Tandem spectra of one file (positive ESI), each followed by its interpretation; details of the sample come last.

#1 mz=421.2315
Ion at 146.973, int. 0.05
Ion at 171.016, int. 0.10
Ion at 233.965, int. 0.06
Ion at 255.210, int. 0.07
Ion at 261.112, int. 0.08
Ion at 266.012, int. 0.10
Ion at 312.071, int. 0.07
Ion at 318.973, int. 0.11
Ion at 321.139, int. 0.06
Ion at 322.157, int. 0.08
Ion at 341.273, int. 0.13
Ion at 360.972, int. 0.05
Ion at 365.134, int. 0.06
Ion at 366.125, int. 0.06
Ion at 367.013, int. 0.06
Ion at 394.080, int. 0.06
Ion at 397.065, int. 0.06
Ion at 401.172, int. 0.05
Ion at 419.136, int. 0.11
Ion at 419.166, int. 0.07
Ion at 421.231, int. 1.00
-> Tentative composition C18H39NaO7P+. This scan alone may not settle the call. Retention time: 4.6 min.

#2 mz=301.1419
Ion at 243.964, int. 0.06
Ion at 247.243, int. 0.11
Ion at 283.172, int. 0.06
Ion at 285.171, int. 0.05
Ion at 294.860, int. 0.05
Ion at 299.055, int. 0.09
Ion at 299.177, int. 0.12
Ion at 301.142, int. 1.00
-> Tentative composition C16H22NaO4+. This scan alone may not settle the call. Retention time: 4.7 min.

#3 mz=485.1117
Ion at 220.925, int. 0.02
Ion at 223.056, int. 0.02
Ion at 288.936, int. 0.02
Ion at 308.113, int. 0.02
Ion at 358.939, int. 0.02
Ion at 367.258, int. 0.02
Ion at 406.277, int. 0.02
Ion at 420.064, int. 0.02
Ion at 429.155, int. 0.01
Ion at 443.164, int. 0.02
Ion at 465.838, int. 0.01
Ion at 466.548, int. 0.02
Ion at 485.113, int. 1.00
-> Composition C23H21F3N2NaO3S+; not identified further. Another ion of the same compound would help confirm this. Retention time: 5.1 min.

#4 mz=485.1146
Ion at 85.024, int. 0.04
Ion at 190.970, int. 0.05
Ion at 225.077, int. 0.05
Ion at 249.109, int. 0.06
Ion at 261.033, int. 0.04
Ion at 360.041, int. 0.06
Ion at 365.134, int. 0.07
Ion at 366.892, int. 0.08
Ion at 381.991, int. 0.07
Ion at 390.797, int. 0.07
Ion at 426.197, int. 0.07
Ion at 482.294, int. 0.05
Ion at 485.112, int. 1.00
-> Tentative composition C23H21F3N2NaO3S+. Another ion of the same compound would help confirm this. (p = 0.67). Retention time: 5.1 min.

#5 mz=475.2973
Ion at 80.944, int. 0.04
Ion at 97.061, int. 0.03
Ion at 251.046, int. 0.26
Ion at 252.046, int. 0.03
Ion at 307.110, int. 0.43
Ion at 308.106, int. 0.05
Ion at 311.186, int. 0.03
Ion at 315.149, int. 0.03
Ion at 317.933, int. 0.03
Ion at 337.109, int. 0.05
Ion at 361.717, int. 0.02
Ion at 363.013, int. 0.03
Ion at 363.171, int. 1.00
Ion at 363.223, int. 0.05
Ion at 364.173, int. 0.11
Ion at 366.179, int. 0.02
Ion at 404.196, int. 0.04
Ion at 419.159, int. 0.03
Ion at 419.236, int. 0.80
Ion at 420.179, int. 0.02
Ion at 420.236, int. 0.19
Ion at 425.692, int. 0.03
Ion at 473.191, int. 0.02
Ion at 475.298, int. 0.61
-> Tentatively bis(2,4-ditert-butylphenyl) hydrogen phosphate, CC(C)(C)c1ccc(OP(=O)(O)Oc2ccc(C(C)(C)C)cc2C(C)(C)C)c(C(C)(C)C)c1 (C28H43O4P, [M+H]+). (p = 0.56). Retention time: 5.4 min.
Annotated peaks: 307.110: C16H20O4P+ (loss of C12H24); 363.171: C20H28O4P+ (loss of C8H16); 419.236: C24H36O4P+ (loss of C4H8); 475.298: C28H44O4P+ (precursor)
Candidates for C28H43O4P [M+H]+, with the chance of each: bis(2,4-ditert-butylphenyl) hydrogen phosphate, CC(C)(C)c1ccc(OP(=O)(O)Oc2ccc(C(C)(C)C)cc2C(C)(C)C)c(C(C)(C)C)c1 0.56; not listed 0.44

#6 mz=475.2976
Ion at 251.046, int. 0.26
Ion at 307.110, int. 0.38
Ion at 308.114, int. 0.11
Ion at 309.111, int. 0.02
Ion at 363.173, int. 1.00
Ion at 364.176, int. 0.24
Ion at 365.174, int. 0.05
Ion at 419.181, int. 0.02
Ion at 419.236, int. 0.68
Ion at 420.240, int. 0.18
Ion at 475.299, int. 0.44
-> Tentatively bis(2,4-ditert-butylphenyl) hydrogen phosphate, CC(C)(C)c1ccc(OP(=O)(O)Oc2ccc(C(C)(C)C)cc2C(C)(C)C)c(C(C)(C)C)c1 (C28H43O4P, [M+H]+). (p = 0.57). Retention time: 5.5 min.
Annotated peaks: 307.110: C16H20O4P+ (loss of C12H24); 363.173: C20H28O4P+ (loss of C8H16); 419.236: C24H36O4P+ (loss of C4H8); 475.299: C28H44O4P+ (precursor)
Candidates for C28H43O4P [M+H]+, with the chance of each: bis(2,4-ditert-butylphenyl) hydrogen phosphate, CC(C)(C)c1ccc(OP(=O)(O)Oc2ccc(C(C)(C)C)cc2C(C)(C)C)c(C(C)(C)C)c1 0.57; not listed 0.43

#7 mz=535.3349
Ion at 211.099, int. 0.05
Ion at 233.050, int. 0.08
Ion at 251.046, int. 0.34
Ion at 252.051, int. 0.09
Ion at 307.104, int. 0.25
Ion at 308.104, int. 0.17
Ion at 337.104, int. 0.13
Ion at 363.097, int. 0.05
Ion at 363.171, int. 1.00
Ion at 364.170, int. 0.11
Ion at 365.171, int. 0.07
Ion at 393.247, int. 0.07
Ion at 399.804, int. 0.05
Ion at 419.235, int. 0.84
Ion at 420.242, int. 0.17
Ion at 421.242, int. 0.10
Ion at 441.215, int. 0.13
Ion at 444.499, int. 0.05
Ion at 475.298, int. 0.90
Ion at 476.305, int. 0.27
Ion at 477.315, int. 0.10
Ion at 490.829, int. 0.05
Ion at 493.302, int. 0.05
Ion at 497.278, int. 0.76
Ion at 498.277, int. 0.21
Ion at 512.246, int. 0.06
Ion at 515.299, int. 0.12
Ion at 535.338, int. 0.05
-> Tentative composition C32H48NaO5+. Another ion of the same compound would help confirm this. Some main peaks are unassigned, so the spectrum may be mixed. Retention time: 5.5 min.

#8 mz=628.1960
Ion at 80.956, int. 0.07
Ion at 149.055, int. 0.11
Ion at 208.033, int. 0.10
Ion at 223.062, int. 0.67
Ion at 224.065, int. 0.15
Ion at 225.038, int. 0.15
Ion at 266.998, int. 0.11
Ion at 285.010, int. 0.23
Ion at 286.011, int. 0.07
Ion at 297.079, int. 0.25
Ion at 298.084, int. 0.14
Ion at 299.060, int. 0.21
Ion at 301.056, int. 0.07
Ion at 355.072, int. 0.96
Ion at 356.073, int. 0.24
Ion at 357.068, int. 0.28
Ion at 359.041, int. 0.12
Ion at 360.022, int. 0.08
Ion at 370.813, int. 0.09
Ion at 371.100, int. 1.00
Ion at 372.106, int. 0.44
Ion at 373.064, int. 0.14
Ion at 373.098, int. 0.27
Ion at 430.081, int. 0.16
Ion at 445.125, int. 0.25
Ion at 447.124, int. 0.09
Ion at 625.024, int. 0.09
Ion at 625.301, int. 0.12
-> Reads as siloxane background ion. (p = 0.95). Retention time: 5.7 min.

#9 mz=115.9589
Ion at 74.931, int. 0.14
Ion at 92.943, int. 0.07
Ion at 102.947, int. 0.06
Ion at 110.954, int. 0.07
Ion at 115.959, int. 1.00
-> Reads as inorganic or metal-containing ion. (p = 0.80). Retention time: 5.8 min.

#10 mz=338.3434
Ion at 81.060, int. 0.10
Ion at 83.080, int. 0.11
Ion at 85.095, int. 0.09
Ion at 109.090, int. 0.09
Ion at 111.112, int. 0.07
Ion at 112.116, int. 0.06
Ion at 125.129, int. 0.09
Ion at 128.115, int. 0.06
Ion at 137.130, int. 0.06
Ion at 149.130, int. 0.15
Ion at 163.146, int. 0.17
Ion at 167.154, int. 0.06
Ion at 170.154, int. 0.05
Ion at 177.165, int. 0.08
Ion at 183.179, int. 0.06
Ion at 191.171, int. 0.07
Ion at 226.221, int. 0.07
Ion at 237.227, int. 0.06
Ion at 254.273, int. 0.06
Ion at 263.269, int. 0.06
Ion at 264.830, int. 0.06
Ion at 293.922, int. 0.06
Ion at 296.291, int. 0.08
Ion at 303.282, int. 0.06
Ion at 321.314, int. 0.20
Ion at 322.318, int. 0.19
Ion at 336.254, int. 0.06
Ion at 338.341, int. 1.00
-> Composition C22H44NO+; not identified further. This scan alone may not settle the call. Retention time: 5.9 min.

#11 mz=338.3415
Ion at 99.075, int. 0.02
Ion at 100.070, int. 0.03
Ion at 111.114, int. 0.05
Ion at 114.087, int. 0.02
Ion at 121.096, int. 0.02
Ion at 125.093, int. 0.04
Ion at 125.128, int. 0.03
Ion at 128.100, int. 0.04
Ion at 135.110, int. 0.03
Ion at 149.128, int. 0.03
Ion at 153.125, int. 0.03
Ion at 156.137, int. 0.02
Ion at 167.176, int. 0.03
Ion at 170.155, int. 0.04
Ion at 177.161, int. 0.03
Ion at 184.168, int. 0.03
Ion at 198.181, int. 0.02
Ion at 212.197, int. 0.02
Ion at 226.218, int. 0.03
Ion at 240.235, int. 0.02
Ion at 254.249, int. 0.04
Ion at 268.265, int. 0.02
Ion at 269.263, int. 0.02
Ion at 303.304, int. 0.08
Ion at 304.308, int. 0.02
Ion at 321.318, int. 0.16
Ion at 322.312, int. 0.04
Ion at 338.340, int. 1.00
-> Composition C22H44NO+; not identified further. Retention time: 5.9 min.

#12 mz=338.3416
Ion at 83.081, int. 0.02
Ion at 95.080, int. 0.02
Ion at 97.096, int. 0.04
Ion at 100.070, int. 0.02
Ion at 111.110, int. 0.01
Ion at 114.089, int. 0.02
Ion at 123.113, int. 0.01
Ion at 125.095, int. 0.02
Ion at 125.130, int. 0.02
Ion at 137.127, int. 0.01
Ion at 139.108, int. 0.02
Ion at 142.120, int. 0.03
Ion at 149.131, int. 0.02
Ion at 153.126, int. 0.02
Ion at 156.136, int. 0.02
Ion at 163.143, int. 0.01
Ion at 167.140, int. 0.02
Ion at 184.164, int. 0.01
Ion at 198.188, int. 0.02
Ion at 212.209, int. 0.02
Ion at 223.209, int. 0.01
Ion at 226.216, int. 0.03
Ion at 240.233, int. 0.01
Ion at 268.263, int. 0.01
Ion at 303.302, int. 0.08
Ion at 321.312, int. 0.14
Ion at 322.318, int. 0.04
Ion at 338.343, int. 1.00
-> Tentatively the lipid FA 22:1 amide (C22H43NO, [M+H]+). Retention time: 5.9 min.

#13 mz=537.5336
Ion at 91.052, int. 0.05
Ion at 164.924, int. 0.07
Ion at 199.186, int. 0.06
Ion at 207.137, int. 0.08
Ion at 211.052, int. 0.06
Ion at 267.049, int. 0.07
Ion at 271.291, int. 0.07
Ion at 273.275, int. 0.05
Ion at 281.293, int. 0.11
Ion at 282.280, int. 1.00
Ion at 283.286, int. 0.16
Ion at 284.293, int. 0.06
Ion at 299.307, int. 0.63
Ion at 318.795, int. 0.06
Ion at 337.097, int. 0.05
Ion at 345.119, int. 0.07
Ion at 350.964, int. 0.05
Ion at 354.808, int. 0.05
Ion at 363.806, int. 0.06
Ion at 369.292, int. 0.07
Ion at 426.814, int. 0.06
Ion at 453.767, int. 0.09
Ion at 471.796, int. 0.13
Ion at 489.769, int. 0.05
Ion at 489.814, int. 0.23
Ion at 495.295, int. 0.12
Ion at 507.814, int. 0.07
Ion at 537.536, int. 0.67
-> Tentative composition C34H69N2O2+. Likely class: Fatty Acyls. (p = 0.59). Retention time: 5.9 min.
Annotated peaks: 207.137: C13H19O2+; 273.275: C17H37O2+; 281.293: C18H37N2+; 282.280: C18H36NO+; 284.293: C18H38NO+; 299.307: C18H39N2O+; 537.536: C34H69N2O2+ (precursor)
Candidates for C34H68N2O2 [M+H]+, with the chance of each: N-[2-(hexadecanoylamino)ethyl]hexadecanamide, CCCCCCCCCCCCCCCC(=O)NCCNC(=O)CCCCCCCCCCCCCCC 0.21; 2-hexyl-N-[2-(2-hexyldecanoylamino)ethyl]decanamide, CCCCCCCCC(CCCCCC)C(=O)NCCNC(=O)C(CCCCCC)CCCCCCCC 0.03; not listed 0.76

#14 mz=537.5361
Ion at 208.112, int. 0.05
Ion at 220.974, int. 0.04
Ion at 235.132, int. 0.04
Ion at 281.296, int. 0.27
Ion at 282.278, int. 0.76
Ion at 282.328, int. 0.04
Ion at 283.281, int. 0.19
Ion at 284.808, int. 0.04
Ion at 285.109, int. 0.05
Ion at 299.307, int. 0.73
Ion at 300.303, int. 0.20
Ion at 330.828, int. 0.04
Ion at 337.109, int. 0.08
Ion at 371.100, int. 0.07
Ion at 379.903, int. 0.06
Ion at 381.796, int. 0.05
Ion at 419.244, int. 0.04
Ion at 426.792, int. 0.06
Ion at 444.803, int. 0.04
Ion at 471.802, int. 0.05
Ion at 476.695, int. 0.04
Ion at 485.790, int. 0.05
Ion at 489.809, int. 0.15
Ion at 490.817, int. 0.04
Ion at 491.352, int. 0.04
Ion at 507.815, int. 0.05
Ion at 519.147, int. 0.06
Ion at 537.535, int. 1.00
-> Tentative composition C34H69N2O2+. (p = 0.57). Retention time: 5.9 min.
Annotated peaks: 281.296: C18H37N2+; 282.278: C18H36NO+; 299.307: C18H39N2O+; 537.535: C34H69N2O2+ (precursor)
Candidates for C34H68N2O2 [M+H]+, with the chance of each: N-[2-(hexadecanoylamino)ethyl]hexadecanamide, CCCCCCCCCCCCCCCC(=O)NCCNC(=O)CCCCCCCCCCCCCCC 0.31; not listed 0.69

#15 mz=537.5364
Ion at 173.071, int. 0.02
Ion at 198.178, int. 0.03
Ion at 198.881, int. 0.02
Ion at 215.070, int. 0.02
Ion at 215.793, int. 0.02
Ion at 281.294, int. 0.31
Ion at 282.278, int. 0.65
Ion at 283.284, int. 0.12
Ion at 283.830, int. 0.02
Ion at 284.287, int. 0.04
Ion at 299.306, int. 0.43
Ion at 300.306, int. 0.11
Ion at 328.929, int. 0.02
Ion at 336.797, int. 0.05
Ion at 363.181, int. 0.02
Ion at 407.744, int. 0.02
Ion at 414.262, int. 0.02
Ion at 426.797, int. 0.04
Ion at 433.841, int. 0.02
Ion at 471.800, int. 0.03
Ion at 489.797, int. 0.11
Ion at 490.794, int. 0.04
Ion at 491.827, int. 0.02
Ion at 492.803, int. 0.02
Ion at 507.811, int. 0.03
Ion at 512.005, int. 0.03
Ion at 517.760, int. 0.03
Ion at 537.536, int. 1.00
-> Tentatively N-[2-(hexadecanoylamino)ethyl]hexadecanamide, CCCCCCCCCCCCCCCC(=O)NCCNC(=O)CCCCCCCCCCCCCCC or a related isomer (C34H68N2O2, [M+H]+). (p = 0.62). Retention time: 6.0 min.
Annotated peaks: 281.294: C18H37N2+; 282.278: C18H36NO+; 299.306: C18H39N2O+; 537.536: C34H69N2O2+ (precursor)
Candidates for C34H68N2O2 [M+H]+, with the chance of each: N-[2-(hexadecanoylamino)ethyl]hexadecanamide, CCCCCCCCCCCCCCCC(=O)NCCNC(=O)CCCCCCCCCCCCCCC 0.62; not listed 0.38

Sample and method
MS platform: maXis
Study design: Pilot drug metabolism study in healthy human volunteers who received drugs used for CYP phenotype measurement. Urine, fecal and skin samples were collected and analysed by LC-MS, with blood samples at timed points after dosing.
Run type: blank
Dataset: DrugMetabolism
